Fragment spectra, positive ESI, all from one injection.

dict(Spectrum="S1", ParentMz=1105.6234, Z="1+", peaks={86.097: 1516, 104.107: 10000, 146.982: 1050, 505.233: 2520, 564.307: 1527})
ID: Best ion formula, uncertain: C56H96N2NaO14P2+. Retention time: 5.8 min.
Peak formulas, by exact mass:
86.097 = C5H12N+
104.107 = C5H14NO+
146.982 = C2H5NaO4P+

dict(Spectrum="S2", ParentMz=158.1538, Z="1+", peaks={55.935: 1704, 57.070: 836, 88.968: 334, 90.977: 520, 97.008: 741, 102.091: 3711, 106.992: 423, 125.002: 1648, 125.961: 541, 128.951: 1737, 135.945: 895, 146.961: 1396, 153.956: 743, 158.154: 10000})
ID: Ion C9H20NO+, likely [M+H]+ of C9H19NO; structure open. Retention time: 5.6 min.

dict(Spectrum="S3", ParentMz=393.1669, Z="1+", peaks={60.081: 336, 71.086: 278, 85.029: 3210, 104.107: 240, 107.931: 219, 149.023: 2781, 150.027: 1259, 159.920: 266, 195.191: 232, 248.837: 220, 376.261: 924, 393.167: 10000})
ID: Best ion formula, uncertain: C22H26NaO5+. This ion alone may not settle the call. Retention time: 5.8 min.
Peak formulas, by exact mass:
71.086 = C5H11+
85.029 = C4H5O2+
149.023 = C8H5O3+
393.167 = C22H26NaO5+ precursor

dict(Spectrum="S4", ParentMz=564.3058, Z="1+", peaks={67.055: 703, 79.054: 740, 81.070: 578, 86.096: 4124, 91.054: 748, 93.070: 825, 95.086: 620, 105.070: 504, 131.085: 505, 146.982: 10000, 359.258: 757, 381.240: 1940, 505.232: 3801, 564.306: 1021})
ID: Probably LPC 20:5, C28H48NO7P, as [M+Na]+. Retention time: 5.7 min.
Peak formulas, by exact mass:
67.055 = C5H7+
79.054 = C6H7+
81.070 = C6H9+
86.096 = C5H12N+
91.054 = C7H7+
93.070 = C7H9+
95.086 = C7H11+
105.070 = C8H9+
131.085 = C10H11+
146.982 = C2H5NaO4P+
359.258 = C23H35O3+
505.232 = C25H39NaO7P+ (C3H9N lost)
564.306 = C28H48NNaO7P+ precursor

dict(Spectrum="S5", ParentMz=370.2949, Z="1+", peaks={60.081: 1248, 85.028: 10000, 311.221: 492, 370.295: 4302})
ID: Ion C21H40NO4+, likely [M]+ of C21H40NO4; structure open. Likely class: Fatty Acyls. Retention time: 5.6 min.
Peak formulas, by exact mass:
60.081 = C3H10N+
85.028 = C4H5O2+
311.221 = C18H31O4+ (C3H9N lost)
370.295 = C21H40NO4+ precursor

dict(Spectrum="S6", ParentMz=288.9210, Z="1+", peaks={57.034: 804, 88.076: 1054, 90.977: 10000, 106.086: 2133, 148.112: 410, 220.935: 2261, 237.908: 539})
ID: Likely inorganic or metal-containing ion. Retention time: 5.6 min.

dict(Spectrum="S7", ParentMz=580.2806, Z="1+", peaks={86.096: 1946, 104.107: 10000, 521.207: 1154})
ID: Tentatively the lipid LPC 20:5 (C28H48NO7P, [M+K]+). Retention time: 5.8 min.
Peak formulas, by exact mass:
86.096 = C5H12N+
104.107 = C5H14NO+
521.207 = C25H39KO7P+ (C3H9N lost)

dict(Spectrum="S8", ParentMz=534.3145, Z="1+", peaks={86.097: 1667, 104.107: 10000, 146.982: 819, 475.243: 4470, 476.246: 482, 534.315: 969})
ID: Tentatively the lipid LPC 16:0;O (C24H50NO8P, [M+Na]+). Retention time: 5.8 min.
Peak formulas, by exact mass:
86.097 = C5H12N+
104.107 = C5H14NO+
146.982 = C2H5NaO4P+
475.243 = C21H41NaO8P+ (C3H9N lost)
534.315 = C24H50NNaO8P+ precursor

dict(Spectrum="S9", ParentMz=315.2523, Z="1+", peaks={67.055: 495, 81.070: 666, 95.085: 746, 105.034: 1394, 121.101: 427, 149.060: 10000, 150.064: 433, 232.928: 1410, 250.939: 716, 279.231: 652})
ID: Best ion formula, uncertain: C18H35O4+. Retention time: 5.6 min.

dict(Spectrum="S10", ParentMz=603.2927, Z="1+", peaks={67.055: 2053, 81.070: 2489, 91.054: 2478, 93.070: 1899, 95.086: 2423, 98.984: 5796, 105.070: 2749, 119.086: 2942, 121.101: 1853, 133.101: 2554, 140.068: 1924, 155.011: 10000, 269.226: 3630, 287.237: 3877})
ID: Best ion formula, uncertain: C29H48O11P+. Retention time: 5.9 min.
Peak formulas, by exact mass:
67.055 = C5H7+
81.070 = C6H9+
91.054 = C7H7+
93.070 = C7H9+
95.086 = C7H11+
98.984 = H4O4P+
105.070 = C8H9+
119.086 = C9H11+
121.101 = C9H13+
133.101 = C10H13+
155.011 = C3H8O5P+
269.226 = C20H29+
287.237 = C20H31O+

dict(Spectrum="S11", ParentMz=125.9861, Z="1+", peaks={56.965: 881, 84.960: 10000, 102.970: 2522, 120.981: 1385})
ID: Reads as calcium adduct ion (CaC3H4NO2+). Retention time: 5.6 min.

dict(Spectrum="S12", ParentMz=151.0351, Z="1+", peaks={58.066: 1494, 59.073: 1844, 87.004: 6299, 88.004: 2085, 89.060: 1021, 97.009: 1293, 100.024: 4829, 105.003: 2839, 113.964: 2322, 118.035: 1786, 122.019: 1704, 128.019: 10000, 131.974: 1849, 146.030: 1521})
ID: Reads as magnesium adduct ion (MgC5H7N2O2+). Retention time: 5.7 min.

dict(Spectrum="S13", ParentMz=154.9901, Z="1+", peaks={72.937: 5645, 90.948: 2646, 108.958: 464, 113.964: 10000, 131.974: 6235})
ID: Likely inorganic or metal-containing ion. Retention time: 5.9 min.

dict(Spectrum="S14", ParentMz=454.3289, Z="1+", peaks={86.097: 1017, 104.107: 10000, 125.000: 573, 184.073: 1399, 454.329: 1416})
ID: Probably LPC O-14:0, C22H48NO6P, as [M+H]+. Retention time: 5.8 min.
Peak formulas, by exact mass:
86.097 = C5H12N+
104.107 = C5H14NO+
125.000 = C2H6O4P+
184.073 = C5H15NO4P+
454.329 = C22H49NO6P+ precursor

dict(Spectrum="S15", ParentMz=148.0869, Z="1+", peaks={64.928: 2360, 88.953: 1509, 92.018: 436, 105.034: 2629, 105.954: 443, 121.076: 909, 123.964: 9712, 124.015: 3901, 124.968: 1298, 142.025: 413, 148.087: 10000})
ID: Best ion formula, uncertain: C8H10N3+. A better scan would help confirm this. Much of the strong signal is not assigned to this ion. Retention time: 5.7 min.

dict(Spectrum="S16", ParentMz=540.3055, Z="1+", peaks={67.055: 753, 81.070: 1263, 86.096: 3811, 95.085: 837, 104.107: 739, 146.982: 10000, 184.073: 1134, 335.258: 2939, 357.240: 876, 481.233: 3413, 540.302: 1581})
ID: Tentatively the lipid LPC 18:3 (C26H48NO7P, [M+Na]+). Retention time: 5.7 min.
Peak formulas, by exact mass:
67.055 = C5H7+
81.070 = C6H9+
86.096 = C5H12N+
95.085 = C7H11+
104.107 = C5H14NO+
146.982 = C2H5NaO4P+
335.258 = C21H35O3+
481.233 = C23H39NaO7P+ (C3H9N lost)
540.302 = C26H48NNaO7P+ precursor

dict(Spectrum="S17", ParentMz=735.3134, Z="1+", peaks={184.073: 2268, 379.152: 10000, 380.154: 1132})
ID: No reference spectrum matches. Ranked ion formulas (unconfirmed): C27H51N4O19+ 0.12. Retention time: 5.9 min.

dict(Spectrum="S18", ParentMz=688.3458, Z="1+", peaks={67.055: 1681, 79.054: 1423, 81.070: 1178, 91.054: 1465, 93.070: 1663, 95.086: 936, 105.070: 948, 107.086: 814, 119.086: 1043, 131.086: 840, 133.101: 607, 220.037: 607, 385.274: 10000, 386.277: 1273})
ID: Best ion formula, uncertain: C33H55NO12P+. Retention time: 5.8 min.
Peak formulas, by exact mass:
67.055 = C5H7+
79.054 = C6H7+
81.070 = C6H9+
91.054 = C7H7+
93.070 = C7H9+
95.086 = C7H11+
105.070 = C8H9+
107.086 = C8H11+
119.086 = C9H11+
131.086 = C10H11+
133.101 = C10H13+
220.037 = C7H11NO5P+
385.274 = C25H37O3+

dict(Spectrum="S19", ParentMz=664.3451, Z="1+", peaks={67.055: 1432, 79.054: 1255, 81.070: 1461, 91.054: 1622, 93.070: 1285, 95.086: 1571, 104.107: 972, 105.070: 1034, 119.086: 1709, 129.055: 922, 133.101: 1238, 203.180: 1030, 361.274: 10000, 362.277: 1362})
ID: Best ion formula, uncertain: C31H55NO12P+. Likely class: Glycerophospholipids. Retention time: 5.8 min.
Peak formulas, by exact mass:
67.055 = C5H7+
79.054 = C6H7+
81.070 = C6H9+
91.054 = C7H7+
93.070 = C7H9+
95.086 = C7H11+
104.107 = C5H14NO+
105.070 = C8H9+
119.086 = C9H11+
129.055 = C6H9O3+
133.101 = C10H13+
203.180 = C15H23+
361.274 = C23H37O3+

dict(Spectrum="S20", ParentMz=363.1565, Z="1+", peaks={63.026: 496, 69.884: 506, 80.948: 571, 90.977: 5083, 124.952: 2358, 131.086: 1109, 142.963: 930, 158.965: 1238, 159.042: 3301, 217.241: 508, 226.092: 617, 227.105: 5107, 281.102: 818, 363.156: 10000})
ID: Best ion formula, uncertain: C21H24NaO4+. A better scan would help confirm this. Retention time: 5.5 min.

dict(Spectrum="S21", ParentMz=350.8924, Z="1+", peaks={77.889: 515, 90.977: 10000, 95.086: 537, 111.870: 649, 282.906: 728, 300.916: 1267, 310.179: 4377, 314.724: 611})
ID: Likely inorganic or metal-containing ion. Retention time: 5.5 min.

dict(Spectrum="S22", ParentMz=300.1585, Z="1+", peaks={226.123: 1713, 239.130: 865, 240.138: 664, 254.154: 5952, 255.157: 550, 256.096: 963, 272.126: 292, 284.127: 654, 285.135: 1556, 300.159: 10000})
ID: Best ion formula, uncertain: C18H22NO3+. A better scan would help confirm this. Retention time: 5.6 min.
Peak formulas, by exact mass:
226.123 = C15H16NO+ (C3H6O2 lost)
239.130 = C16H17NO+•
240.138 = C16H18NO+ (C2H4O2 lost)
254.154 = C17H20NO+ (CH2O2 lost)
256.096 = C15H14NO3+ (C3H8 lost)
284.127 = C17H18NO3+ (CH4 lost)
300.159 = C18H22NO3+ precursor

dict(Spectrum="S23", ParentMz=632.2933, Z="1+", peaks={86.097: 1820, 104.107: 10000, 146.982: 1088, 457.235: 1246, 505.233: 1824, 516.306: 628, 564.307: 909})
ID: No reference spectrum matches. Formula: undetermined. Low-mass fragments fit 104.107 C5H14NO+, 86.097 C5H12N+. Retention time: 5.8 min.

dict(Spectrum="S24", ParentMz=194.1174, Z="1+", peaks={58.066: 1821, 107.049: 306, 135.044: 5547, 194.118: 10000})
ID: Tentatively (4-carboxyphenyl)methyl-trimethylazanium, C[N+](C)(C)Cc1ccc(C(=O)O)cc1 (C11H16NO2, [M]+). Retention time: 5.7 min.
Peak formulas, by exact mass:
58.066 = C3H8N+
107.049 = C7H7O+ (C4H9NO lost)
135.044 = C8H7O2+ (C3H9N lost)
194.118 = C11H16NO2+ precursor
Ranked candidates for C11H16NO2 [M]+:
(4-carboxyphenyl)methyl-trimethylazanium, C[N+](C)(C)Cc1ccc(C(=O)O)cc1: 0.58
(3-carboxyphenyl)methyl-trimethylazanium, C[N+](C)(C)Cc1cccc(C(=O)O)c1: 0.06
not listed: 0.36

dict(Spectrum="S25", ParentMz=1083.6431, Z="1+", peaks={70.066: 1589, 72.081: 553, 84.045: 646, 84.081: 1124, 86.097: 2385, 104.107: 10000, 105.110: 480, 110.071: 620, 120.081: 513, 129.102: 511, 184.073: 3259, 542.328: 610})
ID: Tentatively the lipid LPC 20:5 (C28H48NO7P, [2M+H]+). This ion alone may not settle the call. Retention time: 5.8 min.
Peak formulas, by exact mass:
70.066 = C4H8N+
72.081 = C4H10N+
84.045 = C4H6NO+
84.081 = C5H10N+
86.097 = C5H12N+
104.107 = C5H14NO+
120.081 = C8H10N+
129.102 = C6H13N2O+
184.073 = C5H15NO4P+

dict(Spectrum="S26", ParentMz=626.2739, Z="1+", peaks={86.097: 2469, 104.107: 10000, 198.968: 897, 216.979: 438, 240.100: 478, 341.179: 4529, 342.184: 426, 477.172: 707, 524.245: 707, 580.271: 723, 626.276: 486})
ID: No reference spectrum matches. Formula: undetermined. Low-mass fragments fit 104.107 C5H14NO+, 86.097 C5H12N+. Retention time: 5.7 min.

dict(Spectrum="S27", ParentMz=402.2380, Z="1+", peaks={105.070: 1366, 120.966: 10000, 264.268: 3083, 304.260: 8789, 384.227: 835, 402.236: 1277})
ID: The ion is C18H38NNaO5P+. Retention time: 5.6 min.

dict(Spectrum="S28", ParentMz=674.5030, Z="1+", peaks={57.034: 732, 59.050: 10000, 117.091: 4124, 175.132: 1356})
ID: [M+NH4]+ of C33H68O12, probably PPG (11), CC(O)COC(C)COC(C)COC(C)COC(C)COC(C)COC(C)COC(C)COC(C)COC(C)COC(C)CO. Retention time: 5.6 min.
Peak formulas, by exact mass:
57.034 = C3H5O+
59.050 = C3H7O+
117.091 = C6H13O2+
175.132 = C9H19O3+
Ranked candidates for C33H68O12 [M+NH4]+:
PPG (11), CC(O)COC(C)COC(C)COC(C)COC(C)COC(C)COC(C)COC(C)COC(C)COC(C)COC(C)CO: 0.83
not listed: 0.17

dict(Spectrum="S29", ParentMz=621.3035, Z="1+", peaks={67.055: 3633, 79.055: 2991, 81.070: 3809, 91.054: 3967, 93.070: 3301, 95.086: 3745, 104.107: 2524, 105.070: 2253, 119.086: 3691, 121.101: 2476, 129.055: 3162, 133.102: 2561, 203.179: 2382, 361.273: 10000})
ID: Tentatively the lipid LPI 20:4 (C29H49O12P, [M+H]+). Retention time: 5.8 min.
Peak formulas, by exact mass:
67.055 = C5H7+
79.055 = C6H7+
81.070 = C6H9+
91.054 = C7H7+
93.070 = C7H9+
95.086 = C7H11+
105.070 = C8H9+
119.086 = C9H11+
121.101 = C9H13+
129.055 = C6H9O3+
133.102 = C10H13+
203.179 = C15H23+
361.273 = C23H37O3+
